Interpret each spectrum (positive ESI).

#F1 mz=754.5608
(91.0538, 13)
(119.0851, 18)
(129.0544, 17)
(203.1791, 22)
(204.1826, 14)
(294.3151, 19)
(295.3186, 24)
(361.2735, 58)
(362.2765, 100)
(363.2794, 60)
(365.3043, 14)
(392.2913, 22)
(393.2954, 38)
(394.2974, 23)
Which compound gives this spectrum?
Fragments with one fitting formula: 129.0544 C6H9O3+, 119.0851 C9H11+, 91.0538 C7H7+. Retention 58.4 min.

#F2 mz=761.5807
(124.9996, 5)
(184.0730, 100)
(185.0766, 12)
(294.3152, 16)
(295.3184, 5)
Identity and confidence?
Likely the lipid PC 34:1 (C42H82NO8P, [M+H]+). What was isolated is the M+1 isotope of that ion. Retention 58.5 min.

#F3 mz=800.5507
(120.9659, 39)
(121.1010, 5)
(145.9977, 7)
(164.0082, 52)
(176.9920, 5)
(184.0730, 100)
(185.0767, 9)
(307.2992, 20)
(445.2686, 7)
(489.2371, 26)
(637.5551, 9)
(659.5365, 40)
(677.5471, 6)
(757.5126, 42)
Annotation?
Best ion formula, uncertain: C45H80NNaO7P+. Likely class: Glycerophospholipids. Retention 58.5 min.
Assigned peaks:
  121.1010 = C9H13+
  145.9977 = C2H6NNaO3P+
  164.0082 = C2H8NNaO4P+
  176.9920 = C3H7NaO5P+
  307.2992 = C21H39O+
  445.2686 = C21H43NaO6P+
  489.2371 = C25H39NaO6P+
  659.5365 = C43H72NaO3+
  757.5126 = C43H75NaO7P+

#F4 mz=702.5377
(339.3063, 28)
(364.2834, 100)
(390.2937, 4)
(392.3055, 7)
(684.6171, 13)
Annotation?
Best ion formula, uncertain: C39H77NO7P+. Likely class: Glycerophospholipids. A better scan would help confirm this. Retention 58.6 min.
Assigned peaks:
  364.2834 = C22H38NO3+

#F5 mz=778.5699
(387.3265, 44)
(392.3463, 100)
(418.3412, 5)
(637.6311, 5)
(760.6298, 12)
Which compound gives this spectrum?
Best ion formula, uncertain: C45H81NO7P+. A better scan would help confirm this. Retention 58.6 min.

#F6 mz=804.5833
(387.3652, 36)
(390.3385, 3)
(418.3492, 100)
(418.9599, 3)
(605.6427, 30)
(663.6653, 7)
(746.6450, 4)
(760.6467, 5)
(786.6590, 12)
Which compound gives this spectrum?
Ion formula C47H83NO7P+; adduct and structure open. A better scan would help confirm this. Retention 58.7 min.

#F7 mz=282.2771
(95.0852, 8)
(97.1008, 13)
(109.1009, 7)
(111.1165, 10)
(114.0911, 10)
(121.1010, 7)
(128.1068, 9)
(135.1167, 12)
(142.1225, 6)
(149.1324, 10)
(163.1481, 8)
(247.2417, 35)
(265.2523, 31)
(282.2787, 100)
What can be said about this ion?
Tentatively the lipid FA 18:1 amide (C18H35NO, [M+H]+). Retention 58.7 min.
Assigned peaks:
  95.0852 = C7H11+
  97.1008 = C7H13+
  109.1009 = C8H13+
  111.1165 = C8H15+
  114.0911 = C6H12NO+
  121.1010 = C9H13+
  128.1068 = C7H14NO+
  135.1167 = C10H15+
  142.1225 = C8H16NO+
  149.1324 = C11H17+
  247.2417 = C18H31+
  265.2523 = C18H33O+
  282.2787 = precursor

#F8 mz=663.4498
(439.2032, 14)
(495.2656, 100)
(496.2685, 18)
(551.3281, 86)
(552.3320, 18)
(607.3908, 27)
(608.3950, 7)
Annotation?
Likely Tris(2,4-di-tert-butylphenyl)phosphate, CC(C)(C)c1ccc(OP(=O)(Oc2ccc(C(C)(C)C)cc2C(C)(C)C)Oc2ccc(C(C)(C)C)cc2C(C)(C)C)c(C(C)(C)C)c1 (C42H63O4P, [M+H]+). Likely class: Organic phosphoric acids and derivatives. Retention 58.7 min.
Assigned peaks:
  439.2032 = C26H32O4P+
  495.2656 = C30H40O4P+
  551.3281 = C34H48O4P+
  607.3908 = C38H56O4P+
Possible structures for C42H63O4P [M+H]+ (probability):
  Tris(2,4-di-tert-butylphenyl)phosphate, CC(C)(C)c1ccc(OP(=O)(Oc2ccc(C(C)(C)C)cc2C(C)(C)C)Oc2ccc(C(C)(C)C)cc2C(C)(C)C)c(C(C)(C)C)c1: 83%
  something else: 17%

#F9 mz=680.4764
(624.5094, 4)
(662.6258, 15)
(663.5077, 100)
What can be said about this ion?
Best ion formula, uncertain: C42H67NO4P+. Another ion of the same compound would help confirm this. Some main peaks are unassigned, so the spectrum may be mixed. Retention 58.7 min.

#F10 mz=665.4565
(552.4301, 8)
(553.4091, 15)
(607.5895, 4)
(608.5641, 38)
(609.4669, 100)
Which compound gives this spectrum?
Best ion formula, uncertain: C42H64O4P+. What was isolated is the M+2 isotope of that ion. Retention 58.8 min.

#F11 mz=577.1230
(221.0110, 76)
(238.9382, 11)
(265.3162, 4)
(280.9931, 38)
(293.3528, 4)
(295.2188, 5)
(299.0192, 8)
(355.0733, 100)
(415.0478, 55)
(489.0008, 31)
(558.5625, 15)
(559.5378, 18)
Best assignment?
Likely siloxane background ion. A better scan would help confirm this. Retention 58.8 min.

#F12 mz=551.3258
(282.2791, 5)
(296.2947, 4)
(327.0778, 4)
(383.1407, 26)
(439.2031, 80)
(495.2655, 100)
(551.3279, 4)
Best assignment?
[M+H]+ of C34H47O4P; best candidate, uncertain: bis(2,4-ditert-butylphenyl) phenyl phosphate, CC(C)(C)c1ccc(OP(=O)(Oc2ccccc2)Oc2ccc(C(C)(C)C)cc2C(C)(C)C)c(C(C)(C)C)c1. Likely class: Organic phosphoric acids and derivatives. Retention 58.8 min.
Assigned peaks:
  383.1407 = C22H24O4P+
  439.2031 = C26H32O4P+
  495.2655 = C30H40O4P+
  551.3279 = precursor
Possible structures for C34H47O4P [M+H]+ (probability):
  bis(2,4-ditert-butylphenyl) phenyl phosphate, CC(C)(C)c1ccc(OP(=O)(Oc2ccccc2)Oc2ccc(C(C)(C)C)cc2C(C)(C)C)c(C(C)(C)C)c1: 55%
  something else: 45%

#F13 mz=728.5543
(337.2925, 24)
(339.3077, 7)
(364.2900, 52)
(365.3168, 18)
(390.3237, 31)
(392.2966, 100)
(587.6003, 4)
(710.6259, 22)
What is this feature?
Best ion formula, uncertain: C41H79NO7P+. Retention 58.8 min.

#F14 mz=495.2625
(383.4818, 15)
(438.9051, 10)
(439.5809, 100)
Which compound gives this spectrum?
Ion formula C30H40O4P+; adduct and structure open. A better scan would help confirm this. Some main peaks are unassigned, so the spectrum may be mixed. Retention 58.8 min.

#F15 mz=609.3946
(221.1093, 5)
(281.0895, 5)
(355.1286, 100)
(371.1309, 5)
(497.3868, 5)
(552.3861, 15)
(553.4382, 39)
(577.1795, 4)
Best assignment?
Best ion formula, uncertain: C38H56O4P+. What was isolated is the M+2 isotope of that ion. Retention 58.9 min.

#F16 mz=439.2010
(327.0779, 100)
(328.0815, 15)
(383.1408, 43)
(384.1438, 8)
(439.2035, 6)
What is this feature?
Ion C26H32O4P+, likely [M+H]+ of C26H31O4P; structure open. Retention 58.9 min.
Assigned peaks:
  327.0779 = C18H16O4P+
  383.1408 = C22H24O4P+
  439.2035 = precursor
Possible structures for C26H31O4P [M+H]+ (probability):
  bis(4-tert-butylphenyl) phenyl phosphate, CC(C)(C)c1ccc(OP(=O)(Oc2ccccc2)Oc2ccc(C(C)(C)C)cc2)cc1: 30%
  bis(2-tert-butylphenyl) phenyl phosphate, CC(C)(C)c1ccccc1OP(=O)(Oc1ccccc1)Oc1ccccc1C(C)(C)C: 12%
  (2,4-ditert-butylphenyl) diphenyl phosphate, CC(C)(C)c1ccc(OP(=O)(Oc2ccccc2)Oc2ccccc2)c(C(C)(C)C)c1: 3%
  something else: 55%

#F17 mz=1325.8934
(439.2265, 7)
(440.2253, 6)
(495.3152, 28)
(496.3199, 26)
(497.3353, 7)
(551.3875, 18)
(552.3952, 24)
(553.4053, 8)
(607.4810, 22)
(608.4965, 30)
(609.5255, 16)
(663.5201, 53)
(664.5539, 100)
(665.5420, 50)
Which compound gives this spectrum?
Best ion formula, uncertain: C84H127O8P2+. Another ion of the same compound would help confirm this. Some main peaks are unassigned, so the spectrum may be mixed. Retention 58.9 min.

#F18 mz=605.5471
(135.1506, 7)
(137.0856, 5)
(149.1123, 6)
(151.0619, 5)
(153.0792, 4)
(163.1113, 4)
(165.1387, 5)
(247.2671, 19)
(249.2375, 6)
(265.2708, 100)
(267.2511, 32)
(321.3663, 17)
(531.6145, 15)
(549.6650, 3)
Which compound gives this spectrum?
Ion formula C39H73O4+; adduct and structure open. A better scan would help confirm this. Retention 59.0 min.

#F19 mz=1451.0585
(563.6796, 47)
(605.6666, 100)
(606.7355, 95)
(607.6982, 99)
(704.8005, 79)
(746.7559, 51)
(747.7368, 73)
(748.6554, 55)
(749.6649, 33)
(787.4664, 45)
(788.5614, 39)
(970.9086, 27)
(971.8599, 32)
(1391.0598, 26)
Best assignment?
Best ion formula, uncertain: C79H154NO17P2+. A better scan would help confirm this. Some main peaks are unassigned, so the spectrum may be mixed. Retention 59.0 min.

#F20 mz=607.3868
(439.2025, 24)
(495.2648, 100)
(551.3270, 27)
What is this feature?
Ion C38H56O4P+, likely [M+H]+ of C38H55O4P; structure open. Likely class: Organic phosphoric acids and derivatives. Retention 59.0 min.
Assigned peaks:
  439.2025 = C26H32O4P+
  495.2648 = C30H40O4P+
  551.3270 = C34H48O4P+
Possible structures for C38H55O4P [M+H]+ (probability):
  CC(C)(C)c1ccc(OP(=O)(Oc2ccc(C(C)(C)C)cc2C(C)(C)C)Oc2ccc(C(C)(C)C)cc2C(C)(C)C)cc1 (in silico): 16%
  (2-tert-butylphenyl) bis(2,4-ditert-butylphenyl) phosphate, CC(C)(C)c1ccc(OP(=O)(Oc2ccccc2C(C)(C)C)Oc2ccc(C(C)(C)C)cc2C(C)(C)C)c(C(C)(C)C)c1: 4%
  something else: 80%

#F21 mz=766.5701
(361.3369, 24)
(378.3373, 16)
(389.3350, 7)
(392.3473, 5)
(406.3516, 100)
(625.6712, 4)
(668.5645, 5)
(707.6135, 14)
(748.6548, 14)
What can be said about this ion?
Best ion formula, uncertain: C44H81NO7P+. A better scan would help confirm this. Retention 59.1 min.

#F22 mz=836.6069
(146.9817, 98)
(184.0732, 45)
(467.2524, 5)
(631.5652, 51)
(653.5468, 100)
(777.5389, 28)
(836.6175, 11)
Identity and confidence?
Neutral losses: C3H9N to 777.5389. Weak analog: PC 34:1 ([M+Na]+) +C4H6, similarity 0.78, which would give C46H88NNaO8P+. Retention 59.1 min.

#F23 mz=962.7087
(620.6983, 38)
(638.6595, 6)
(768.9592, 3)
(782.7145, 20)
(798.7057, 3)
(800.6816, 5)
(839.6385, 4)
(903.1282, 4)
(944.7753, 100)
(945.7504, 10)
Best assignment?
Best ion formula, uncertain: C52H100NO14+. A better scan would help confirm this. Retention 59.2 min.

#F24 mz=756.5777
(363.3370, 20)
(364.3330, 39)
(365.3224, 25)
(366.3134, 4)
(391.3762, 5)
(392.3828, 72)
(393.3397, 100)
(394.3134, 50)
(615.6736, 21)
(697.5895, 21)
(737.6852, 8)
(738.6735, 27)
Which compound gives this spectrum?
Best ion formula, uncertain: C43H81NO7P+. What was isolated is the M+2 isotope of that ion. Retention 59.3 min.

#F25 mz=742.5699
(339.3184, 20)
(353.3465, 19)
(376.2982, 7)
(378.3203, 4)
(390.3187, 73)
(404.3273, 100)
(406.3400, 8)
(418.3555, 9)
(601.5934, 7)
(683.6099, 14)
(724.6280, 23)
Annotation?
Ion formula C42H81NO7P+; adduct and structure open. A better scan would help confirm this. Retention 59.3 min.

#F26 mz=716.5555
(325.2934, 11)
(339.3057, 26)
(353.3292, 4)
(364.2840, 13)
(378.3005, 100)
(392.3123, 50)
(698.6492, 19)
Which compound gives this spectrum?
Ion C40H79NO7P+, likely [M+H]+ of C40H78NO7P; structure open. Likely class: Glycerophospholipids. A better scan would help confirm this. Retention 59.7 min.
Assigned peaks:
  339.3057 = C25H39+
  364.2840 = C22H38NO3+
  378.3005 = C23H40NO3+

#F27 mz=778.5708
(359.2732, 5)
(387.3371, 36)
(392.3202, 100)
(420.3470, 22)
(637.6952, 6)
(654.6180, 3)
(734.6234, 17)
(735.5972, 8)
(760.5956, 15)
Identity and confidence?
Tentatively the lipid PE 40:4 (C45H82NO8P, [M+H-H2O]+). A better scan would help confirm this. Retention 59.7 min.
Assigned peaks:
  359.2732 = C27H35+
  420.3470 = C26H46NO3+

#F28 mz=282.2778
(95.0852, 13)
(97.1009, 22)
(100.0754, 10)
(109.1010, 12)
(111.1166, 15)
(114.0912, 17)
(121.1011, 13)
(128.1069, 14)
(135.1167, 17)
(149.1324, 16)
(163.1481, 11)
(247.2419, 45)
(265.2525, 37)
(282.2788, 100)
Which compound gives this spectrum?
Tentatively the lipid FA 18:1 amide (C18H35NO, [M+H]+). Retention 59.7 min.
Assigned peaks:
  95.0852 = C7H11+
  97.1009 = C7H13+
  100.0754 = C5H10NO+
  109.1010 = C8H13+
  111.1166 = C8H15+
  114.0912 = C6H12NO+
  121.1011 = C9H13+
  128.1069 = C7H14NO+
  135.1167 = C10H15+
  149.1324 = C11H17+
  247.2419 = C18H31+
  265.2525 = C18H33O+
  282.2788 = precursor

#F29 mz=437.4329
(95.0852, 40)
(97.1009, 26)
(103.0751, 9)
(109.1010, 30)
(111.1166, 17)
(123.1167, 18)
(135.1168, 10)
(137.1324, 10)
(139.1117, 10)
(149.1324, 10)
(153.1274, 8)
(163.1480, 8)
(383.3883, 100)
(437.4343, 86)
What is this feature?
Candidate ion formulas, none certain: C29H57O2+ (score 0.88, explains 97%). The first would be C29H56O2 as [M+H]+. Under C29H57O2+: fragment formulas: 383.3883 C25H51O2+, 163.1480 C12H19+, 153.1274 C10H17O+, 149.1324 C11H17+, 139.1117 C9H15O+, 137.1324 C10H17+, 135.1168 C10H15+, 123.1167 C9H15+, 111.1166 C8H15+, 109.1010 C8H13+, 103.0751 C5H11O2+, 97.1009 C7H13+, 95.0852 C7H11+. Retention 59.7 min.

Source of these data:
Sample origin: Homo sapiens
Instrument: LTQ Orbitrap Velos
Study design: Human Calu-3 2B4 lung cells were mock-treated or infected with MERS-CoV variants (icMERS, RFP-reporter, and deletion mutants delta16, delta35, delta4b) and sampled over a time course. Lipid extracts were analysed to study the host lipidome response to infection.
Time: 12 hours
Material: Calu-3 2B4 cells
Treatment: icMERS-CoV infection
Method: lipidomics, positive mode
Study: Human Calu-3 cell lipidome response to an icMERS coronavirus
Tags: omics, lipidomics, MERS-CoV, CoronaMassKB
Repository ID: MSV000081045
